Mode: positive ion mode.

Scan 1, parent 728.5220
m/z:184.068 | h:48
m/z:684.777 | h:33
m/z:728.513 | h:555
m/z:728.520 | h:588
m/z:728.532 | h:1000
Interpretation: Best ion formula, uncertain: C40H75NO8P+. A better scan would help confirm this. Eluted at 416 s.

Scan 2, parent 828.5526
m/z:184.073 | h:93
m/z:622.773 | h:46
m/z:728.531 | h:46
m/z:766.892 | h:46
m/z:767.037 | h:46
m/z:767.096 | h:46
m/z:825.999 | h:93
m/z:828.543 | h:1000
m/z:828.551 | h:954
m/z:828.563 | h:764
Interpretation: Likely formula C48H78NO8P ([M+H]+, ion C48H79NO8P+). Eluted at 418 s.

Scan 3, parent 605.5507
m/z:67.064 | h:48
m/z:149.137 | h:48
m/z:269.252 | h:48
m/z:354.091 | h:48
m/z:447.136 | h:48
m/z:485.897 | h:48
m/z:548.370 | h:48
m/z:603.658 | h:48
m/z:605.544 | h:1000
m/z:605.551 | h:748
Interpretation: Best ion formula, uncertain: C39H73O4+. Eluted at 625 s.

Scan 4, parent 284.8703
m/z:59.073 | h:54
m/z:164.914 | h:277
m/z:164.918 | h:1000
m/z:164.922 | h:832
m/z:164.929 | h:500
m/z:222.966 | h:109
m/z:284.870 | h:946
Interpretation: Reads as inorganic or metal-containing ion. (p = 0.65). Eluted at 1077 s.

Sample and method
Organism: Homo sapiens
Preparation in this study: Plasma lipid extraction; UPLC (ACQUITY H-Class) coupled to TripleTOF 5600 mass spectrometer.
Sample: material: plasma; clinical group: cervical intraepithelial neoplasia grade 2/3
Project: Comparable plasma lipid changes in patients with high-grade cervical intraepithelial neoplasia and patients with cervical cancer
MassIVE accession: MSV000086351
